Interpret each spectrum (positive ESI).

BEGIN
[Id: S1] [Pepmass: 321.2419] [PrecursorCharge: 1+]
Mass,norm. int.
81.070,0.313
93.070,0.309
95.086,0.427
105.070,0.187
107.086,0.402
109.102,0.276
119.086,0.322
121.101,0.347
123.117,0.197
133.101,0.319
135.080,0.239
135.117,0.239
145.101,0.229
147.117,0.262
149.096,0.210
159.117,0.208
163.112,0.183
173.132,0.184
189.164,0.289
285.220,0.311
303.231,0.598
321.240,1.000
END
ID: Small ions: 159.117 C12H15+, 149.096 C10H13O+, 135.117 C10H15+, 123.117 C9H15+, 121.101 C9H13+, 119.086 C9H11+, 109.102 C8H13+, 107.086 C8H11+, 105.070 C8H9+, 95.086 C7H11+, 93.070 C7H9+, 81.070 C6H9+. No formula scored well. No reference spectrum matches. Retention 590 s.

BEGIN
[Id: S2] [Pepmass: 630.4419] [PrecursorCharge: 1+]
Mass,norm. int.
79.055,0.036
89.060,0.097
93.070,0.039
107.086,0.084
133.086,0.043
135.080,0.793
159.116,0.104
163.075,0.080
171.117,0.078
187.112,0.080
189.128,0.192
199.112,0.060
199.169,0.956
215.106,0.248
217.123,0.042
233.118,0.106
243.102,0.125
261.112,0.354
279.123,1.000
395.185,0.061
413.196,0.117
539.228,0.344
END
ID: Tentatively CCCCCCCCCC(=O)OCCOCCOCCOCCOCCOCCOCCOCCOCCOCCO or a related isomer (C30H60O12, [M+NH4]+). (p = 0.52). Retention 602 s.
Annotated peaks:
  89.060: C4H9O2+
  107.086: C8H11+
  159.116: C12H15+
  163.075: C10H11O2+
  171.117: C13H15+
  187.112: C13H15O+
  189.128: C13H17O+
  199.112: C14H15O+
  199.169: C12H23O2+
  215.106: C14H15O2+
  217.123: C14H17O2+
  233.118: C14H17O3+
  243.102: C15H15O3+
  261.112: C15H17O4+
  279.123: C15H19O5+
Structure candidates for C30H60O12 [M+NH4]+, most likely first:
  CCCCCCCCCC(=O)OCCOCCOCCOCCOCCOCCOCCOCCOCCOCCO: 0.36
  other: 0.64

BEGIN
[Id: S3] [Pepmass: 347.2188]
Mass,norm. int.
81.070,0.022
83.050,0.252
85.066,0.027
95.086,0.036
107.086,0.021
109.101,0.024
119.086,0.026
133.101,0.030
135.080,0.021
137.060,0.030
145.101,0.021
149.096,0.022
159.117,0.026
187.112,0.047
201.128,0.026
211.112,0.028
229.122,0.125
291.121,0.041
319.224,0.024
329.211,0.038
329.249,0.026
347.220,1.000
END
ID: Ion C19H32NaO4+, likely [M+Na]+ of C19H32O4; structure open. This scan alone may not settle the call. (p = 0.75). Retention 607 s.
Annotated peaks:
  81.070: C6H9+
  83.050: C5H7O+
  85.066: C5H9O+
  95.086: C7H11+
  107.086: C8H11+
  109.101: C8H13+
  119.086: C9H11+
  137.060: C8H9O2+
  149.096: C10H13O+
  159.117: C12H15+
  187.112: C13H15O+
  329.211: C19H30NaO3+
  347.220: precursor

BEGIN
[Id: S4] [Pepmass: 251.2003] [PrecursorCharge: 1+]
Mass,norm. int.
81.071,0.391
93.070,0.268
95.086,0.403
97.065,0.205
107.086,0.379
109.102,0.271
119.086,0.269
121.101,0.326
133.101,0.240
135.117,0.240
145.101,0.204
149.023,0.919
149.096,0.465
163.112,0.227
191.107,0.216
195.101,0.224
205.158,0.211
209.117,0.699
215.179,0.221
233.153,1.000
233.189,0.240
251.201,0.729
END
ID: The ion is C16H27O2+. (p = 1.00). Retention 601 s.
Annotated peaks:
  81.071: C6H9+
  93.070: C7H9+
  95.086: C7H11+
  97.065: C6H9O+
  107.086: C8H11+
  109.102: C8H13+
  119.086: C9H11+
  121.101: C9H13+
  135.117: C10H15+
  149.096: C10H13O+
  163.112: C11H15O+
  251.201: precursor
Structure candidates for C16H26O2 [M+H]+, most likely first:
  Sclareolide, CC1(C)CCCC2(C)C1CCC1(C)OC(=O)CC12: 0.23
  CC1(C)CCCC2(C)CC(=O)CCC(=O)CCC12: 0.07
  CC1(C)CCCC2(C)C1CCC1(C)OCC(=O)C12: 0.03
  other: 0.67

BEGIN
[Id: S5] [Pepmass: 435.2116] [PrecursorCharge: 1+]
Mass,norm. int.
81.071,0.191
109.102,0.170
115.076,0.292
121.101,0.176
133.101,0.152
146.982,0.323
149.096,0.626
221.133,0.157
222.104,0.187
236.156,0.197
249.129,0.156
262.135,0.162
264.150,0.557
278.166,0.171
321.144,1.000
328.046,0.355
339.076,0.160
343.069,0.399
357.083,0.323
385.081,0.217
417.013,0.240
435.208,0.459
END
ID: Ion C18H37NaO8P+, likely [M+Na]+ of C18H37O8P; structure open. Likely class: Organic phosphoric acids and derivatives. This scan alone may not settle the call. (p = 0.90). Retention 610 s.
Annotated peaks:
  81.071: C6H9+
  109.102: C8H13+
  115.076: C6H11O2+
  121.101: C9H13+
  146.982: C2H5NaO4P+
  149.096: C10H13O+
  221.133: C17H17+
  236.156: C18H20+•
  321.144: C12H27NaO6P+
Structure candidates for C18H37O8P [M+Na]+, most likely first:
  bis(2-butoxyethyl) 2-(4-oxobutoxy)ethyl phosphate, CCCCOCCOP(=O)(OCCOCCCC)OCCOCCCC=O: 0.10
  CCCCOCCOP(=O)(OCCOCCCC)OCCOC(=O)CCC (in silico): 0.07
  other: 0.83

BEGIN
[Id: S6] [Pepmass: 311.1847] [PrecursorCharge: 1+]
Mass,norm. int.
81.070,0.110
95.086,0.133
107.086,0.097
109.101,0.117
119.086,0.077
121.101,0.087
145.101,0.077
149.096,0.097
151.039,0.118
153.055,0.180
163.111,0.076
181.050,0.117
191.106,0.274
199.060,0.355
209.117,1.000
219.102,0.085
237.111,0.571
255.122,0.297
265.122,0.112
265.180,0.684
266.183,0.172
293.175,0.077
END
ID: Ion C17H27O5+, likely [M+H]+ of C17H26O5; structure open. (p = 0.88). Retention 582 s.
Annotated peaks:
  81.070: C6H9+
  95.086: C7H11+
  107.086: C8H11+
  109.101: C8H13+
  119.086: C9H11+
  121.101: C9H13+
  149.096: C10H13O+
  151.039: C8H7O3+
  153.055: C8H9O3+
  163.111: C11H15O+
  181.050: C9H9O4+
  191.106: C12H15O2+
  199.060: C9H11O5+
  209.117: C12H17O3+
  255.122: C13H19O5+
  265.180: C16H25O3+
  293.175: C17H25O4+

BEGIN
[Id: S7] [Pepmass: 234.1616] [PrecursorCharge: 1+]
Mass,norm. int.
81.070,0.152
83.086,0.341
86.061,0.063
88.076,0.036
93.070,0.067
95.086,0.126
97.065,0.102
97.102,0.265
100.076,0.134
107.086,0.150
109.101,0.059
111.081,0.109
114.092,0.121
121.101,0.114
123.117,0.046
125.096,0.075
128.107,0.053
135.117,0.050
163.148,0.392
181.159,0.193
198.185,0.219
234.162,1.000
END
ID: Best ion formula, uncertain: C12H25ClNO+. (p = 0.79). Retention 587 s.
Annotated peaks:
  81.070: C6H9+
  83.086: C6H11+
  86.061: C4H8NO+
  88.076: C4H10NO+
  93.070: C7H9+
  95.086: C7H11+
  97.065: C6H9O+
  97.102: C7H13+
  100.076: C5H10NO+
  107.086: C8H11+
  109.101: C8H13+
  111.081: C7H11O+
  114.092: C6H12NO+
  121.101: C9H13+
  123.117: C9H15+
  125.096: C8H13O+
  128.107: C7H14NO+
  198.185: C12H24NO+
  234.162: precursor

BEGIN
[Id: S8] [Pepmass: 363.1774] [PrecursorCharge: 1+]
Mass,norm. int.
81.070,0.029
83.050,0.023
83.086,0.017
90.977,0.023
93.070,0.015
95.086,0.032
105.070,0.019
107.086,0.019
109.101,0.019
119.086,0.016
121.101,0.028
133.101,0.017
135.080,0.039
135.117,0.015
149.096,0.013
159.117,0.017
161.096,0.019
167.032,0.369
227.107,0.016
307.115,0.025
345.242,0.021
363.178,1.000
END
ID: Ion C18H28NaO6+, likely [M+Na]+ of C18H28O6; structure open. (p = 0.76). Retention 594 s.
Annotated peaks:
  81.070: C6H9+
  83.050: C5H7O+
  83.086: C6H11+
  93.070: C7H9+
  95.086: C7H11+
  105.070: C8H9+
  107.086: C8H11+
  109.101: C8H13+
  119.086: C9H11+
  121.101: C9H13+
  159.117: C12H15+
  161.096: C11H13O+
  167.032: C6H8NaO4+
  227.107: C15H15O2+
  363.178: precursor

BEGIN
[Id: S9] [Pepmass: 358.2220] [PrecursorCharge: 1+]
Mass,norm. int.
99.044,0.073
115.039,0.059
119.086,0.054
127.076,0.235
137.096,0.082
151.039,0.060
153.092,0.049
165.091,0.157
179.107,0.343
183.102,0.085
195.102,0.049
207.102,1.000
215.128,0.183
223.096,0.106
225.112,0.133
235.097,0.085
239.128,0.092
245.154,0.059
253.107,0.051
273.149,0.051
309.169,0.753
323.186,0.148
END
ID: Ion C18H32NO6+, likely [M+NH4]+ of C18H28O6; structure open. (p = 0.93). Retention 600 s.
Annotated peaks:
  99.044: C5H7O2+
  115.039: C5H7O3+
  119.086: C9H11+
  127.076: C7H11O2+
  137.096: C9H13O+
  151.039: C8H7O3+
  153.092: C9H13O2+
  165.091: C10H13O2+
  179.107: C11H15O2+
  183.102: C10H15O3+
  195.102: C11H15O3+
  215.128: C11H19O4+
  225.112: C12H17O4+
  239.128: C13H19O4+
  245.154: C16H21O2+
  273.149: C17H21O3+
  309.169: C17H25O5+
  323.186: C18H27O5+

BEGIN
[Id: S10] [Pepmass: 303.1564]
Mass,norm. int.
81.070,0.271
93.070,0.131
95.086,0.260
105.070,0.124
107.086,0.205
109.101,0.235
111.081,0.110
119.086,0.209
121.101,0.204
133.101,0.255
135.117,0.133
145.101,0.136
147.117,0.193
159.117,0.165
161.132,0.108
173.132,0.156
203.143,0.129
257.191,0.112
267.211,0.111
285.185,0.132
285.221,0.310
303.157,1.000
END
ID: Ion C16H24NaO4+, likely [M+Na]+ of C16H24O4; structure open. Another ion of the same compound would help confirm this. (p = 0.86). Retention 586 s.
Annotated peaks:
  81.070: C6H9+
  93.070: C7H9+
  95.086: C7H11+
  105.070: C8H9+
  107.086: C8H11+
  109.101: C8H13+
  111.081: C7H11O+
  119.086: C9H11+
  121.101: C9H13+
  135.117: C10H15+
  147.117: C11H15+
  159.117: C12H15+
  161.132: C12H17+
  173.132: C13H17+
  203.143: C14H19O+
  303.157: precursor

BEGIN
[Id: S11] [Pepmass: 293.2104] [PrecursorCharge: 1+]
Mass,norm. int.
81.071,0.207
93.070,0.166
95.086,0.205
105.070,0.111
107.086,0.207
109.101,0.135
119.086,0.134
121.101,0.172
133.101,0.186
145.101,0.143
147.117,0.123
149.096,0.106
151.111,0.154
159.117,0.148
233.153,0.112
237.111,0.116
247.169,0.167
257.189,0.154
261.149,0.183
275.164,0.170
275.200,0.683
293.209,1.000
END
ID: Precursor loses 2 H2O to 257.189, C2H6O to 247.169. Small ions: 159.117 C12H15+, 121.101 C9H13+, 119.086 C9H11+, 109.101 C8H13+, 107.086 C8H11+, 105.070 C8H9+, 95.086 C7H11+, 93.070 C7H9+, 81.071 C6H9+. No formula scored well. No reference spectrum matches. Retention 595 s.

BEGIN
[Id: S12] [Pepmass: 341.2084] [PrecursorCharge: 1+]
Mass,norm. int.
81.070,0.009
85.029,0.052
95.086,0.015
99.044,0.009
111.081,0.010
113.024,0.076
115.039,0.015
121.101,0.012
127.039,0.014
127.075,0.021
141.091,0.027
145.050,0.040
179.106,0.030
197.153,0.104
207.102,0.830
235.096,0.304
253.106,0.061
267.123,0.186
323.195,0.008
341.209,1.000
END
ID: Ion C20H30NaO3+, likely [M+Na]+ of C20H30O3; structure open. This scan alone may not settle the call. (p = 0.73). Retention 591 s.
Annotated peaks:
  85.029: C4H5O2+
  113.024: C5H5O3+
  197.153: C12H21O2+
  207.102: C12H15O3+
  341.209: precursor

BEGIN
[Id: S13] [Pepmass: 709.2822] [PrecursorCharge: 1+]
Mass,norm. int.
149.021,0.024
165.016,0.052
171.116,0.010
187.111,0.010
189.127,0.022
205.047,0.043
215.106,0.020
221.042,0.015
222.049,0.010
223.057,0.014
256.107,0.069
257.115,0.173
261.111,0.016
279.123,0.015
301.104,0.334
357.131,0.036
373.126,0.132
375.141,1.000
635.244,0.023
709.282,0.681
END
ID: Ion C36H46NaO13+, likely [M+Na]+ of C36H46O13; structure open. Another ion of the same compound would help confirm this. (p = 0.70). Retention 610 s.
Annotated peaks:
  165.016: C6H6NaO4+
  205.047: C9H10NaO4+
  257.115: C14H18NaO3+
  301.104: C15H18NaO5+
  373.126: C18H22NaO7+
  375.141: C18H24NaO7+
  709.282: precursor

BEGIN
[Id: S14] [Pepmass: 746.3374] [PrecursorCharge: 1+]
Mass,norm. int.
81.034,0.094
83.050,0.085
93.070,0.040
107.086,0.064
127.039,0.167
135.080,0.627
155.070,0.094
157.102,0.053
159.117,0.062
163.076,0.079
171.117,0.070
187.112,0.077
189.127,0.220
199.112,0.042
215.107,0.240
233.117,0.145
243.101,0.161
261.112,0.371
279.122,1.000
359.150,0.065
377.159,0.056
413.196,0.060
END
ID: Small ions: 171.117 C13H15+, 159.117 C12H15+, 157.102 C12H13+, 155.070 C8H11O3+, 127.039 C6H7O3+, 107.086 C8H11+, 83.050 C5H7O+, 81.034 C5H5O+. No formula scored well. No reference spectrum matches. Retention 594 s.

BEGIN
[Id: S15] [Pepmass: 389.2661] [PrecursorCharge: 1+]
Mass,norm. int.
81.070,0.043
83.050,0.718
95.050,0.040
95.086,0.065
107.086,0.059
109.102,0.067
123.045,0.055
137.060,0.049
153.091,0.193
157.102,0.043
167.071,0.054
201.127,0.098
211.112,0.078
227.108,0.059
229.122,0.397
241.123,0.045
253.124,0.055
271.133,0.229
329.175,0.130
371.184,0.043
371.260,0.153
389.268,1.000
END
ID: Small ions: 167.071 C9H11O3+, 157.102 C12H13+, 123.045 C7H7O2+, 109.102 C8H13+, 107.086 C8H11+, 95.086 C7H11+, 95.050 C6H7O+, 83.050 C5H7O+, 81.070 C6H9+. No formula scored well. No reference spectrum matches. Retention 599 s.

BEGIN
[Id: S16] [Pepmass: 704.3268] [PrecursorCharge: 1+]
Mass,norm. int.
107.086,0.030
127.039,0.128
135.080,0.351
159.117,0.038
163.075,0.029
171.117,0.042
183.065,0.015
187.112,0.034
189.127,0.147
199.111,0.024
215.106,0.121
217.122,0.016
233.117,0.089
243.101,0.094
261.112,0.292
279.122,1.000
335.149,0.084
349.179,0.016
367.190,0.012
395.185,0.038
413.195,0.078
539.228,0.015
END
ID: Ion C36H50NO13+, likely [M+NH4]+ of C36H46O13; structure open. (p = 0.75). Retention 609 s.
Annotated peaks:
  127.039: C6H7O3+
  171.117: C13H15+
  189.127: C13H17O+
  215.106: C14H15O2+
  233.117: C14H17O3+
  243.101: C15H15O3+
  261.112: C15H17O4+
  279.122: C15H19O5+
  335.149: C18H23O6+
  413.195: C24H29O6+

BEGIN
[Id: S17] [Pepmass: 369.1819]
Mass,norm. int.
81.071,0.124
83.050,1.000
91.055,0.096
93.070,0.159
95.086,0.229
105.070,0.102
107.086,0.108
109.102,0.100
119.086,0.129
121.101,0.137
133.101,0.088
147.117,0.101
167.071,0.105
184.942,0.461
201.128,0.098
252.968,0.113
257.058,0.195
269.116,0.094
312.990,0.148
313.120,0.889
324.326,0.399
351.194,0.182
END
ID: Best ion formula, uncertain: C21H30KO3+. (p = 0.69). Retention 605 s.
Annotated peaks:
  81.071: C6H9+
  83.050: C5H7O+
  91.055: C7H7+
  93.070: C7H9+
  95.086: C7H11+
  105.070: C8H9+
  107.086: C8H11+
  109.102: C8H13+
  119.086: C9H11+
  121.101: C9H13+
  147.117: C11H15+
  167.071: C9H11O3+
  201.128: C14H17O+
  257.058: C13H14KO3+
  313.120: C17H22KO3+
Structure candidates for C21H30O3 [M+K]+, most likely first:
  hydroxyprogesterone, CC(=O)C1(O)CCC2C3CCC4=CC(=O)CCC4(C)C3CCC21C: 0.11
  21-hydroxyprogesterone64-85-7, CC12CCC(=O)C=C1CCC1C2CCC2(C)C(C(=O)CO)CCC12: 0.07
  other: 0.82

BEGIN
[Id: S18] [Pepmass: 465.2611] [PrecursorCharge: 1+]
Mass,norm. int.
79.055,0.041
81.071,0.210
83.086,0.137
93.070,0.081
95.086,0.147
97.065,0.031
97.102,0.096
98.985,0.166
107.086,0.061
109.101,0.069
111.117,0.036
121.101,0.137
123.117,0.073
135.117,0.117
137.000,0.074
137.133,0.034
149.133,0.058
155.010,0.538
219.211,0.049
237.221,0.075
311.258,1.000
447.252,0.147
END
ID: Best ion formula, uncertain: C22H42O8P+. (p = 0.81). Retention 598 s.
Annotated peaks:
  79.055: C6H7+
  81.071: C6H9+
  83.086: C6H11+
  93.070: C7H9+
  95.086: C7H11+
  97.102: C7H13+
  98.985: H4O4P+
  107.086: C8H11+
  109.101: C8H13+
  121.101: C9H13+
  123.117: C9H15+
  135.117: C10H15+
  137.000: C3H6O4P+
  149.133: C11H17+
  155.010: C3H8O5P+
  219.211: C16H27+
  237.221: C16H29O+
  311.258: C19H35O3+
  447.252: C22H40O7P+

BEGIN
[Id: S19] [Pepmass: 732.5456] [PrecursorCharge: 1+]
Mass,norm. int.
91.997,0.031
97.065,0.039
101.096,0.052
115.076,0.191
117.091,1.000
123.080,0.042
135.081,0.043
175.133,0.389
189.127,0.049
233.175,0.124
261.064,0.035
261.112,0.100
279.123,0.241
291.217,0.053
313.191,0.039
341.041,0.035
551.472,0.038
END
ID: Likely PPG (12), CC(O)COC(C)COC(C)COC(C)COC(C)COC(C)COC(C)COC(C)COC(C)COC(C)COC(C)COC(C)CO (C36H74O13, [M+NH4]+). Likely class: Organooxygen compounds. (p = 0.86). Retention 591 s.
Annotated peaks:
  101.096: C6H13O+
  115.076: C6H11O2+
  117.091: C6H13O2+
  123.080: C8H11O+
  175.133: C9H19O3+
  189.127: C13H17O+
  233.175: C12H25O4+
  261.112: C15H17O4+
  279.123: C15H19O5+
  291.217: C15H31O5+
Structure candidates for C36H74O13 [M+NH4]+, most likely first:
  PPG (12), CC(O)COC(C)COC(C)COC(C)COC(C)COC(C)COC(C)COC(C)COC(C)COC(C)COC(C)COC(C)CO: 0.86
  other: 0.14

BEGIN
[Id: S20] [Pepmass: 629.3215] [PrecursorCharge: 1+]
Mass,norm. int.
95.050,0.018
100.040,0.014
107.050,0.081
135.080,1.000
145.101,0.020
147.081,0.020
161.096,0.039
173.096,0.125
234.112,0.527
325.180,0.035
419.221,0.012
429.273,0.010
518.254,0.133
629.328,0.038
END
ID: Ion C37H45N2O7+, likely [M+NH4]+ of C37H41NO7; structure open. (p = 0.86). Retention 605 s.
Annotated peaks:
  107.050: C7H7O+
  173.096: C12H13O+
  234.112: C13H16NO3+
  518.254: C31H36NO6+
  629.328: precursor
Structure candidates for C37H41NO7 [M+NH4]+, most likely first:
  CC(C)(c1ccc(O)cc1)c1ccc(OCC(O)COc2ccc(C(C)(C)c3ccc(OCC4CNC(=O)O4)cc3)cc2)cc1 (in silico): 0.19
  other: 0.81

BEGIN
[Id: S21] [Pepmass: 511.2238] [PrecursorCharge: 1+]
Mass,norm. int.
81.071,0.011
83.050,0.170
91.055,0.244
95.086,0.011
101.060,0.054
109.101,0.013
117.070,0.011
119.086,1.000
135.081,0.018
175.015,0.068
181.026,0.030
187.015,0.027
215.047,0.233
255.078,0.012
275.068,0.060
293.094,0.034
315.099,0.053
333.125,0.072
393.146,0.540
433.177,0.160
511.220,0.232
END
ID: Best ion formula, uncertain: C29H36O6P+. (p = 0.78). Retention 609 s.
Annotated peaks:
  83.050: C5H7O+
  91.055: C7H7+
  101.060: C5H9O2+
  119.086: C9H11+
  175.015: C6H8O4P+
  215.047: C9H12O4P+
  275.068: C11H16O6P+
  315.099: C14H20O6P+
  333.125: C18H22O4P+
  393.146: C20H26O6P+
  511.220: precursor
Structure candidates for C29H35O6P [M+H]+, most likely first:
  CC(C)(c1ccccc1)c1ccc(OP2(=O)OCC(CO)(CO)CO2)c(C(C)(C)c2ccccc2)c1 (in silico): 0.10
  other: 0.90

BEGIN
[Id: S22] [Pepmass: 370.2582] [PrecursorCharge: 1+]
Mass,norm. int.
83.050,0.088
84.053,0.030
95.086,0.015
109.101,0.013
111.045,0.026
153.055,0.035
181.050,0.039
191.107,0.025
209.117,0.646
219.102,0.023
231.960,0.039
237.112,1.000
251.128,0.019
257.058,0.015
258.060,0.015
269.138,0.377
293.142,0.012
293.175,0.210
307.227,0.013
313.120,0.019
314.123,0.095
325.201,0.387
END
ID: Best ion formula, uncertain: C20H36NO5+. (p = 0.60). Retention 604 s.
Annotated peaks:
  83.050: C5H7O+
  209.117: C12H17O3+
  269.138: C14H21O5+
  293.175: C17H25O4+
  325.201: C18H29O5+

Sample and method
Source given for the study: environmental samples
Mass spectrometer: Q Exactive
Preparation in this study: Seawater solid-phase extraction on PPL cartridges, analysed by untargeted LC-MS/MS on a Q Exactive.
Extract: PPL solid-phase extraction
Material: coastal sea water DOM
Dataset: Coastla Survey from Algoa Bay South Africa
